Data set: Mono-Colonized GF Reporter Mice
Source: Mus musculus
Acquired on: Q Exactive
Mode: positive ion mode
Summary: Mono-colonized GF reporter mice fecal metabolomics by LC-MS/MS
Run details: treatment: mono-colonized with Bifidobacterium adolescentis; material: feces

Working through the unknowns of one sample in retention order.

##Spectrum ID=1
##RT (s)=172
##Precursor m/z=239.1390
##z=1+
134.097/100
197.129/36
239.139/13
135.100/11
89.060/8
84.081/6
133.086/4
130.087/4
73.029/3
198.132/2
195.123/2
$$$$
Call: Ion formula probably C12H19N2O3+. Estimated probability 0.72.
Peak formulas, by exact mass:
239.139: precursor
197.129: C10H17N2O2+ (loss of C2H2O)
134.097: C9H12N+
130.087: C6H12NO2+
84.081: C5H10N+
Possible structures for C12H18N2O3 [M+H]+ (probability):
CC(=O)NC(CCCCn1cccc1)C(=O)O (in silico): 0.17
something else: 0.83

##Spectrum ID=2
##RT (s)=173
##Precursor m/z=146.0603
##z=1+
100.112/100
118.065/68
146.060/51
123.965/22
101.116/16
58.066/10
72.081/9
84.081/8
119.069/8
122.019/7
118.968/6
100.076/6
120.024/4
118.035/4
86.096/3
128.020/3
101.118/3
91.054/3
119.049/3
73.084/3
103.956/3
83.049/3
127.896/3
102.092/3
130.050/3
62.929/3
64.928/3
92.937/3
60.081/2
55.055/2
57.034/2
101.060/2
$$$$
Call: The ion is C9H8NO+. Some main peaks are unassigned, so the spectrum may be mixed.

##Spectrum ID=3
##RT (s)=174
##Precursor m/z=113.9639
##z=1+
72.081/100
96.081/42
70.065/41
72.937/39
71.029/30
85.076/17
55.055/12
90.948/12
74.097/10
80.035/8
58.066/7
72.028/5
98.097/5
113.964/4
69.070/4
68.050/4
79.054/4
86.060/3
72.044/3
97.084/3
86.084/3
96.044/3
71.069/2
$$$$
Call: No annotation.

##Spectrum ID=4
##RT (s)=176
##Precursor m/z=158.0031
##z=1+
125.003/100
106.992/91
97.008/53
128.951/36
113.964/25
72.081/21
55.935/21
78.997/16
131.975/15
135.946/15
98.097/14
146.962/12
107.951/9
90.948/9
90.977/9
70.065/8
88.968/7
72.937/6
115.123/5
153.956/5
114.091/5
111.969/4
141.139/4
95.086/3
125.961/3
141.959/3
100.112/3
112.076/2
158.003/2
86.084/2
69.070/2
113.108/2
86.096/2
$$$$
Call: Not annotated.

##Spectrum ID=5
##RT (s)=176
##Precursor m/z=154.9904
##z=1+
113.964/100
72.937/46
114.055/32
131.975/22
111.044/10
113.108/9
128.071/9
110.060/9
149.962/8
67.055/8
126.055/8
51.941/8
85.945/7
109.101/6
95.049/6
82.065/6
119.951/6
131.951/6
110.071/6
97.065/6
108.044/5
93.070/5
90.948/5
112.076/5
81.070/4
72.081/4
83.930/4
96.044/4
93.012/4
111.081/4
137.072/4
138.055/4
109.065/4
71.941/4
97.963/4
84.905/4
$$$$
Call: Likely iron adduct ion: FeC4H7N2O+. Estimated probability 0.97.

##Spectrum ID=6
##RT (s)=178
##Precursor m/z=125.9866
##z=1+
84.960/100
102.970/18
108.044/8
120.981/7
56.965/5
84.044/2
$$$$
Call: Likely calcium adduct ion: CaC3H4NO2+. Estimated probability 0.65.

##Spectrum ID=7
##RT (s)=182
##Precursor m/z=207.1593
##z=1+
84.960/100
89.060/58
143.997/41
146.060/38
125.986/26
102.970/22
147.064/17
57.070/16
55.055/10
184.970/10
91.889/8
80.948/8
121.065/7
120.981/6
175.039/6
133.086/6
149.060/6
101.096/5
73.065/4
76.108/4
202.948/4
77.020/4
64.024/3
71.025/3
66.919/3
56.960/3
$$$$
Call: The ion is C10H23O4+. Some main peaks are unassigned, so the spectrum may be mixed.

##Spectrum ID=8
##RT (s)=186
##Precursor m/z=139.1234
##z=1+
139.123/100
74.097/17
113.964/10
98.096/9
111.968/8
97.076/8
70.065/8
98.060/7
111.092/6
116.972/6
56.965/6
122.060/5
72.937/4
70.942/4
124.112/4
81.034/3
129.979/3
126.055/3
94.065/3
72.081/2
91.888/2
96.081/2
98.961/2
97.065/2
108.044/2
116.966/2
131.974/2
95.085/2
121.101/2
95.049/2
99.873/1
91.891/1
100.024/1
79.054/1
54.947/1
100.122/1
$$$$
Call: Ion formula probably C8H15N2+. The call may need more than this one scan.

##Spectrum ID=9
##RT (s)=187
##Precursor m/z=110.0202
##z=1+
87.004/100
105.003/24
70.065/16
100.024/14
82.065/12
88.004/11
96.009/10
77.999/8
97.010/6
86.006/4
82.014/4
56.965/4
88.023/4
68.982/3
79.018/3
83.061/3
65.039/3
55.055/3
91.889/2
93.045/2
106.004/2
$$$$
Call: Likely magnesium adduct ion: MgC2H4N3O+. Estimated probability 0.91.

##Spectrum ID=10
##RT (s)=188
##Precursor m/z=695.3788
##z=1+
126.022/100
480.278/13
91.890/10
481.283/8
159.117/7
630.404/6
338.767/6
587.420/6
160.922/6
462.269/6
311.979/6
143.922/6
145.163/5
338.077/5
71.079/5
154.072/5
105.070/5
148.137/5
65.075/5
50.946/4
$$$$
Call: Ion C32H59N2O12S+, likely [M+NH4]+ of C32H55NO12S; structure open. This scan alone may not settle the call. Estimated probability 0.74.
Peak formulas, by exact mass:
481.283: C23H45O8S+
462.269: C22H40NO9+
159.117: C12H15+
126.022: C2H8NO3S+
105.070: C8H9+

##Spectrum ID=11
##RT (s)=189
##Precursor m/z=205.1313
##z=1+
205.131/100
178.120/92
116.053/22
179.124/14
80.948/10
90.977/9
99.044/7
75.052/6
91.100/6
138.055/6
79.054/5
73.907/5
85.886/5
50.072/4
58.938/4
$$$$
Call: The ion is C10H18N2NaO+. This scan alone may not settle the call. Estimated probability 0.93.
Peak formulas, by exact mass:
205.131: precursor
178.120: C9H17NNaO+ (loss of HCN)
79.054: C6H7+

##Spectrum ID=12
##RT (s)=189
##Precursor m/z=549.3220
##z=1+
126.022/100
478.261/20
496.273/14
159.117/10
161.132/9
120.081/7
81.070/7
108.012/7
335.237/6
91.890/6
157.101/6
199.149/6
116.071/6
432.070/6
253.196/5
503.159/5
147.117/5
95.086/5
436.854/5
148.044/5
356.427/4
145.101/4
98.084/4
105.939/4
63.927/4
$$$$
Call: Ion C26H49N2O8S+, likely [M+NH4]+ of C26H45NO8S; structure open. Estimated probability 0.74.
Peak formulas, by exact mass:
496.273: C26H42NO6S+ (loss of 2 H2O + NH3)
253.196: C19H25+
199.149: C15H19+
161.132: C12H17+
159.117: C12H15+
157.101: C12H13+
147.117: C11H15+
145.101: C11H13+
126.022: C2H8NO3S+
120.081: C8H10N+
116.071: C5H10NO2+
108.012: C2H6NO2S+
95.086: C7H11+
81.070: C6H9+
Possible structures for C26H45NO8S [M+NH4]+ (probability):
CC(CC(O)C(=O)NCCS(=O)(=O)O)C1CC(O)C2C3C(O)CC4CC(O)CCC4(C)C3CCC12C: 0.15
CC(CC(O)C(=O)NCCS(=O)(=O)O)C1CCC2C3C(O)C(O)C4CC(O)CCC4(C)C3CCC12C (in silico): 0.08
something else: 0.77

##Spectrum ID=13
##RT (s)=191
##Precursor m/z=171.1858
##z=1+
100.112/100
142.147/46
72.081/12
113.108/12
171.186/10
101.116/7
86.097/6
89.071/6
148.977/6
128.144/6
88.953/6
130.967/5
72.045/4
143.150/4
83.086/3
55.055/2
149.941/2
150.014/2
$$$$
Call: Ion C10H23N2+, likely [M+H]+ of C10H22N2; structure open. Estimated probability 0.89.
Peak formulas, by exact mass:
171.186: precursor
128.144: C8H18N+ (loss of C2H5N)
113.108: C6H13N2+ (loss of C4H10)
100.112: C6H14N+ (loss of C4H9N)
86.097: C5H12N+ (loss of C5H11N)
72.081: C4H10N+ (loss of C6H13N)
Possible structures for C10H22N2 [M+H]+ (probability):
N,N,N',N'-tetraethylethene-1,2-diamine, CCN(C=CN(CC)CC)CC: 0.17
something else: 0.83

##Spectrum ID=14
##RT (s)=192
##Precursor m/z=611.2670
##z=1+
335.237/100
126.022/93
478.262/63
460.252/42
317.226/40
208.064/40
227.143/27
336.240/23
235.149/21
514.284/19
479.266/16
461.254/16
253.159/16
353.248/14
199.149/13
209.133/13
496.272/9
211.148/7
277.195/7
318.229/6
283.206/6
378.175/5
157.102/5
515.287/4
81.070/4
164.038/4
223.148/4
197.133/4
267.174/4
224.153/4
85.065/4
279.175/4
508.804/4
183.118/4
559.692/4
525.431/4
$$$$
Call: Ion C26H47N2O10S2+, likely [M+NH4]+ of C26H43NO10S2; structure open. Class: Steroids and steroid derivatives. Estimated probability 0.82.
Peak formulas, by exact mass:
514.284: C26H44NO7S+ (loss of H3NO3S)
283.206: C20H27O+
227.143: C16H19O+
211.148: C16H19+
208.064: C7H14NO4S+
199.149: C15H19+
164.038: C5H10NO3S+
157.102: C12H13+
126.022: C2H8NO3S+
81.070: C6H9+

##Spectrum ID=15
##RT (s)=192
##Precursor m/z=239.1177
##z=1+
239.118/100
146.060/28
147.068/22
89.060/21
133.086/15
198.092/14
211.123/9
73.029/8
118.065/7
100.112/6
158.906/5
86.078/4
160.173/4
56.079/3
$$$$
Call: Ion formula probably C15H15N2O+. This scan alone may not settle the call. Estimated probability 0.88.
Peak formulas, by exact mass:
239.118: precursor
211.123: C14H15N2+ (loss of CO)
198.092: C13H12NO+ (loss of C2H3N)
147.068: C9H9NO+•
146.060: C9H8NO+ (loss of C6H7N)
118.065: C8H8N+

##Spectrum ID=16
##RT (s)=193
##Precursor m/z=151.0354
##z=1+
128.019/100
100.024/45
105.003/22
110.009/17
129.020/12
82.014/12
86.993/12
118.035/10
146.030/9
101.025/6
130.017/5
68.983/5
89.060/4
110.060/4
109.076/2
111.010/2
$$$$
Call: Likely magnesium adduct ion: MgC5H7N2O2+. Estimated probability 0.79.
